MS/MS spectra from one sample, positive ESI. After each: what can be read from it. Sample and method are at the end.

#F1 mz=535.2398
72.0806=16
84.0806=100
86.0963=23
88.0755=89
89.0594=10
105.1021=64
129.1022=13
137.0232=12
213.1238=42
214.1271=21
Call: Low-mass fragments fit 129.1022 C6H13N2O+, 105.1021 C4H13N2O+, 89.0594 C4H9O2+, 88.0755 C4H10NO+, 86.0963 C5H12N+, 84.0806 C5H10N+, 72.0806 C4H10N+. Often a marker: 86.0963 (leucine or isoleucine immonium), 84.0806 (lysine or pipecolate immonium); isomers are possible. Retention time: 4.6 min.

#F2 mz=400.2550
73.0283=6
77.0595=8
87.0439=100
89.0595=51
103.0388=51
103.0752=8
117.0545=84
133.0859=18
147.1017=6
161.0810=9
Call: Likely formula C17H34O9 ([M+NH4]+, ion C17H38NO9+). Estimated probability 0.79. Retention time: 4.6 min.
Peak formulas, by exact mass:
m/z 73.0283 C3H5O2+
m/z 77.0595 C3H9O2+
m/z 87.0439 C4H7O2+
m/z 89.0595 C4H9O2+
m/z 103.0388 C4H7O3+
m/z 103.0752 C5H11O2+
m/z 117.0545 C5H9O3+
m/z 147.1017 C7H15O3+
m/z 161.0810 C7H13O4+

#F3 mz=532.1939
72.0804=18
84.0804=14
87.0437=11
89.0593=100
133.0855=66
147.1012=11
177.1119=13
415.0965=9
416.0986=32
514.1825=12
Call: Tentative formulas, best first: C25H30N3O10+ (93% of fragment height). Losses from the precursor: H2O to 514.1825. Low-mass fragments fit 147.1012 C7H15O3+, 89.0593 C4H9O2+, 87.0437 C4H7O2+, 84.0804 C5H10N+, 72.0804 C4H10N+. Often a marker: 89.0593 (polyethylene glycol unit); isomers are possible. Retention time: 4.6 min.

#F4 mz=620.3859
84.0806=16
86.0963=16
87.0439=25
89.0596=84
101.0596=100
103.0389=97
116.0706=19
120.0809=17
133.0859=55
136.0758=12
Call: Ion formula probably C27H58NO14+. Estimated probability 0.57. Retention time: 4.6 min.
Peak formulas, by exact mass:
m/z 84.0806 C5H10N+
m/z 86.0963 C5H12N+
m/z 87.0439 C4H7O2+
m/z 89.0596 C4H9O2+
m/z 101.0596 C5H9O2+
m/z 103.0389 C4H7O3+
m/z 116.0706 C5H10NO2+
m/z 120.0809 C8H10N+
m/z 136.0758 C8H10NO+

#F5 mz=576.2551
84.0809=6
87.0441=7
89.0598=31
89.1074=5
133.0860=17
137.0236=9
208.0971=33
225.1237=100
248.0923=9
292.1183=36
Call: Tentative formulas, best first: C28H38N3O10+ (95% of fragment height). Low-mass fragments fit 89.1074 C4H13N2+, 89.0598 C4H9O2+, 87.0441 C4H7O2+, 84.0809 C5H10N+. Often a marker: 89.0598 (polyethylene glycol unit); isomers are possible. Retention time: 4.6 min.

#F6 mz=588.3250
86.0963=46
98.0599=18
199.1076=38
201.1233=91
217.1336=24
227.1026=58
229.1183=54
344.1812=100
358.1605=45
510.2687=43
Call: Ion formula probably C26H46N5O10+. Estimated probability 0.62. Retention time: 4.7 min.
Peak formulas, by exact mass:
m/z 86.0963 C5H12N+
m/z 98.0599 C5H8NO+
m/z 199.1076 C9H15N2O3+
m/z 201.1233 C9H17N2O3+
m/z 217.1336 C13H17N2O+
m/z 227.1026 C10H15N2O4+
m/z 229.1183 C10H17N2O4+
m/z 344.1812 C15H26N3O6+
m/z 358.1605 C15H24N3O7+
Ranked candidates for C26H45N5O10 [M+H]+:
CCC(C)C(NC(=O)C(N)CCC(=O)O)C(=O)NC(CC(C)C)C(=O)NC(CC(=O)O)C(=O)NC(C(=O)O)C(C)C, p=0.20
none of these, p=0.80

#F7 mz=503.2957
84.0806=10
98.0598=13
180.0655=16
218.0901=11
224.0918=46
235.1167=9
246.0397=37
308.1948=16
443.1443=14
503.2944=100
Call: Likely formula C23H40N6O5 ([M+Na]+, ion C23H40N6NaO5+). This scan alone may not settle the call. Estimated probability 0.79. Retention time: 4.7 min.
Peak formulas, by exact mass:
m/z 84.0806 C5H10N+
m/z 98.0598 C5H8NO+
m/z 180.0655 C9H10NO3+
m/z 218.0901 C9H13N3NaO2+
m/z 224.0918 C11H14NO4+
m/z 235.1167 C9H16N4NaO2+
m/z 246.0397 C12H8NO5+
m/z 308.1948 C14H27N3NaO3+
m/z 503.2944 precursor

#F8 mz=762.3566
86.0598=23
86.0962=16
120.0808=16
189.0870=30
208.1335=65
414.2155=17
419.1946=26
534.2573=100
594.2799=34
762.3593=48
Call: Low-mass fragments fit 120.0808 C8H10N+, 86.0962 C5H12N+, 86.0598 C4H8NO+. Often a marker: 120.0808 (phenylalanine immonium), 86.0962 (leucine or isoleucine immonium); isomers are possible. Retention time: 4.7 min.

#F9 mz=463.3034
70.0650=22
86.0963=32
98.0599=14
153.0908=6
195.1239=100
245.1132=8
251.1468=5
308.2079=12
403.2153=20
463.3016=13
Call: Ion formula probably C23H39N6O4+. Estimated probability 0.61. Retention time: 4.8 min.
Peak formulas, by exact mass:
m/z 70.0650 C4H8N+
m/z 86.0963 C5H12N+
m/z 98.0599 C5H8NO+
m/z 153.0908 C9H13O2+
m/z 195.1239 C9H15N4O+
m/z 251.1468 C7H19N6O4+
m/z 308.2079 C15H26N5O2+
m/z 463.3016 precursor

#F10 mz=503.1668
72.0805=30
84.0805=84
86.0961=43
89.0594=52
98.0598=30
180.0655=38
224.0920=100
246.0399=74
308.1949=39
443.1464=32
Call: Low-mass fragments fit 98.0598 C5H8NO+, 89.0594 C4H9O2+, 86.0961 C5H12N+, 84.0805 C5H10N+, 72.0805 C4H10N+. Often a marker: 89.0594 (polyethylene glycol unit), 86.0961 (leucine or isoleucine immonium), 84.0805 (lysine or pipecolate immonium); isomers are possible. Retention time: 4.8 min.

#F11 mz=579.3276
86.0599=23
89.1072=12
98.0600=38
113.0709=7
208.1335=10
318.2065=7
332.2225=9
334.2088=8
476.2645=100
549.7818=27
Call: Ion formula probably C30H47N2O9+. Estimated probability 0.57. Retention time: 4.8 min.
Peak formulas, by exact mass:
m/z 86.0599 C4H8NO+
m/z 89.1072 C4H13N2+
m/z 98.0600 C5H8NO+
m/z 113.0709 C5H9N2O+
m/z 208.1335 C12H18NO2+
m/z 318.2065 C19H28NO3+
m/z 332.2225 C20H30NO3+
m/z 476.2645 C26H38NO7+

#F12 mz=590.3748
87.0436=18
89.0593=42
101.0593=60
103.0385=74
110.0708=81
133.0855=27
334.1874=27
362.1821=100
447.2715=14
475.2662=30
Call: Ion formula C26H56NO13+; adduct and structure open. This scan alone may not settle the call. Retention time: 4.9 min.

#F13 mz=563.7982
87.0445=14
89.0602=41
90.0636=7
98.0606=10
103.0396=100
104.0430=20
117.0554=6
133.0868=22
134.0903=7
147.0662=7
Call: Low-mass fragments fit 147.0662 C7H7N4+, 87.0445 C4H7O2+. Retention time: 4.9 min.

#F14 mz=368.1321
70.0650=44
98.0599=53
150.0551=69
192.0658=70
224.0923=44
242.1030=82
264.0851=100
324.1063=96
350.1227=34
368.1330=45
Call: Low-mass fragments fit 98.0599 C5H8NO+, 70.0650 C4H8N+. Often a marker: 70.0650 (proline immonium); isomers are possible. Retention time: 4.9 min.

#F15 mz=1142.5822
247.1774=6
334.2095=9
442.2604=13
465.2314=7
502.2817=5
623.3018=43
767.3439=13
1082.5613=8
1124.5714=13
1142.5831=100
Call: Losses from the precursor: H2O to 1124.5714, C2H4O2 to 1082.5613. Retention time: 4.9 min.

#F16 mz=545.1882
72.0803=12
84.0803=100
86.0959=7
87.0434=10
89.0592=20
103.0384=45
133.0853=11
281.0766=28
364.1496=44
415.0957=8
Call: Tentative formulas, best first: C25H29N4O10+ (79% of fragment height). Low-mass fragments fit 103.0384 C4H7O3+, 89.0592 C4H9O2+, 86.0959 C5H12N+, 84.0803 C5H10N+, 72.0803 C4H10N+. Often a marker: 89.0592 (polyethylene glycol unit), 84.0803 (lysine or pipecolate immonium); isomers are possible. Retention time: 4.9 min.

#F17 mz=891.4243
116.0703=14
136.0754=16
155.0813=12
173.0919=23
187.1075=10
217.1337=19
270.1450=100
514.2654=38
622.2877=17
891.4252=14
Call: Low-mass fragments fit 173.0919 C7H13N2O3+, 155.0813 C7H11N2O2+, 136.0754 C8H10NO+, 116.0703 C5H10NO2+. Often a marker: 136.0754 (tyrosine immonium); isomers are possible. Retention time: 5.0 min.

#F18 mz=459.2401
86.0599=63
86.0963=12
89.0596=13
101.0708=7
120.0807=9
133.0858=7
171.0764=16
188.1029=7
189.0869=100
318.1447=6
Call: Low-mass fragments fit 171.0764 C7H11N2O3+, 120.0807 C8H10N+, 101.0708 C4H9N2O+, 89.0596 C4H9O2+, 86.0963 C5H12N+, 86.0599 C4H8NO+. Retention time: 5.0 min.

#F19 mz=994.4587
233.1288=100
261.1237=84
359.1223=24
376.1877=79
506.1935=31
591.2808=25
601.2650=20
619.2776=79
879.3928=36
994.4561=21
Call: No confident match or formula. Retention time: 5.0 min.

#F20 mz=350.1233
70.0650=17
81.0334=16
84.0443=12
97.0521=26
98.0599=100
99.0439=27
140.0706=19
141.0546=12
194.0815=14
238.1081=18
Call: Ion formula probably C17H20NO7+. Estimated probability 0.57. Retention time: 5.0 min.
Peak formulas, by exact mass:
m/z 70.0650 C4H8N+
m/z 81.0334 C5H5O+
m/z 84.0443 C4H6NO+
m/z 98.0599 C5H8NO+
m/z 99.0439 C5H7O2+
m/z 140.0706 C7H10NO2+
m/z 141.0546 C7H9O3+
m/z 194.0815 C10H12NO3+
m/z 238.1081 C12H16NO4+

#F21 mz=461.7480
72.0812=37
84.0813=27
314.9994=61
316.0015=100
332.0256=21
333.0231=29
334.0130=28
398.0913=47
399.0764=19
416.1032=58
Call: Low-mass fragments fit 72.0812 C4H10N+. Retention time: 5.0 min.

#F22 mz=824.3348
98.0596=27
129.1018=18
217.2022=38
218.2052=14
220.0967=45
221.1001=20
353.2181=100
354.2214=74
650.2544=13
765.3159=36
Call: Low-mass fragments fit 129.1018 C6H13N2O+, 98.0596 C5H8NO+. Retention time: 5.1 min.

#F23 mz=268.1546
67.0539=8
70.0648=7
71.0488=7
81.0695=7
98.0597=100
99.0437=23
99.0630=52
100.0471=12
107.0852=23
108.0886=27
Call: Likely formula C14H21NO4 ([M+H]+, ion C14H22NO4+). Estimated probability 0.82. Retention time: 5.1 min.
Peak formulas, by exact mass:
m/z 67.0539 C5H7+
m/z 70.0648 C4H8N+
m/z 71.0488 C4H7O+
m/z 81.0695 C6H9+
m/z 98.0597 C5H8NO+
m/z 99.0437 C5H7O2+
m/z 107.0852 C8H11+

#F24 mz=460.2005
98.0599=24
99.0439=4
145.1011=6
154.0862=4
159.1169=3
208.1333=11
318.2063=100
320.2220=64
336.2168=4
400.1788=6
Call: Tentative formulas, best first: C21H34NO8S+ (100% of fragment height). Assuming C21H34NO8S+: fragments: 400.1788 C19H30NO6S+, 320.2220 C19H30NO3+, 318.2063 C19H28NO3+, 208.1333 C12H18NO2+, 154.0862 C8H12NO2+, 145.1011 C11H13+. Retention time: 5.1 min.

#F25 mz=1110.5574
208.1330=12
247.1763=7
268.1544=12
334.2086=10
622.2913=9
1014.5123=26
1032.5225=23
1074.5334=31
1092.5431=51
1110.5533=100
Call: Losses from the precursor: H2O to 1092.5431, 2 H2O to 1074.5334. Retention time: 5.1 min.

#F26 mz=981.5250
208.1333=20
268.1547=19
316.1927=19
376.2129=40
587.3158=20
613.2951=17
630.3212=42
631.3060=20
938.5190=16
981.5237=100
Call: Losses from the precursor: HNCO to 938.5190. Retention time: 5.2 min.

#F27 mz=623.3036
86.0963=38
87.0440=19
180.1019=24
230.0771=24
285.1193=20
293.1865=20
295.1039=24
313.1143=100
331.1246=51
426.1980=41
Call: Low-mass fragments fit 87.0440 C4H7O2+, 86.0963 C5H12N+. Often a marker: 86.0963 (leucine or isoleucine immonium); isomers are possible. Retention time: 5.2 min.

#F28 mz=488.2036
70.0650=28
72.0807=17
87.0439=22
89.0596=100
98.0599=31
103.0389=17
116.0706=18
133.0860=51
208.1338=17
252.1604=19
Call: Low-mass fragments fit 116.0706 C5H10NO2+, 103.0389 C4H7O3+, 98.0599 C5H8NO+, 89.0596 C4H9O2+, 87.0439 C4H7O2+, 72.0807 C4H10N+, 70.0650 C4H8N+. Often a marker: 89.0596 (polyethylene glycol unit), 70.0650 (proline immonium); isomers are possible. Retention time: 5.2 min.

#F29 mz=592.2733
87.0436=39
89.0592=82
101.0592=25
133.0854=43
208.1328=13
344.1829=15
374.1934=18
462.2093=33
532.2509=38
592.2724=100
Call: Likely formula C28H43NO11 ([M+Na]+, ion C28H43NNaO11+). This scan alone may not settle the call. Estimated probability 0.93. Retention time: 5.3 min.
Peak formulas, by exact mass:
m/z 87.0436 C4H7O2+
m/z 89.0592 C4H9O2+
m/z 101.0592 C5H9O2+
m/z 208.1328 C12H18NO2+
m/z 344.1829 C18H27NNaO4+
m/z 374.1934 C19H29NNaO5+
m/z 462.2093 C22H33NNaO8+
m/z 532.2509 C26H39NNaO9+ loss of C2H4O2
m/z 592.2724 precursor

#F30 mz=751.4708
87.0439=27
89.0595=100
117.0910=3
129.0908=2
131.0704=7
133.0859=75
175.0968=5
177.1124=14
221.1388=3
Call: Tentative formulas, best first: C35H67N4O13+ (100% of fragment height). Low-mass fragments fit 131.0704 C6H11O3+, 89.0595 C4H9O2+, 87.0439 C4H7O2+. Often a marker: 89.0595 (polyethylene glycol unit); isomers are possible. Retention time: 5.3 min.

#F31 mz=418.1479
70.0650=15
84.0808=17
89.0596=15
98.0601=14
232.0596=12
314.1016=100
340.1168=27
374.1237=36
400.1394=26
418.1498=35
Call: Low-mass fragments fit 98.0601 C5H8NO+, 89.0596 C4H9O2+, 84.0808 C5H10N+, 70.0650 C4H8N+. Often a marker: 84.0808 (lysine or pipecolate immonium), 70.0650 (proline immonium); isomers are possible. Retention time: 5.3 min.

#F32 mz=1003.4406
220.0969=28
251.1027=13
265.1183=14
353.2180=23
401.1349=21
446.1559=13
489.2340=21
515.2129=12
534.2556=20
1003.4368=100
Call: Not annotated. Retention time: 5.4 min.

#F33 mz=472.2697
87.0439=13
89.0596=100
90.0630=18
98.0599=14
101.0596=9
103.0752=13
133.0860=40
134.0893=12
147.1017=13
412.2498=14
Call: Ion formula probably C27H38NO6+. Estimated probability 0.74. Retention time: 5.4 min.
Peak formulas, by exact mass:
m/z 87.0439 C4H7O2+
m/z 98.0599 C5H8NO+
m/z 101.0596 C5H9O2+
m/z 103.0752 C5H11O2+
m/z 147.1017 C7H15O3+

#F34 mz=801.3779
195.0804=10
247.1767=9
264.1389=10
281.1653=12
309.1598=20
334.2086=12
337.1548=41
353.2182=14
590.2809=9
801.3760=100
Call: No confident match or formula. Retention time: 5.4 min.

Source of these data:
Organism: Burkholderia
Instrument: Orbitrap ID-X
Method: Orbitrap ID-X LC-MS/MS
Medium: M9
Extract: XAD resin
Project: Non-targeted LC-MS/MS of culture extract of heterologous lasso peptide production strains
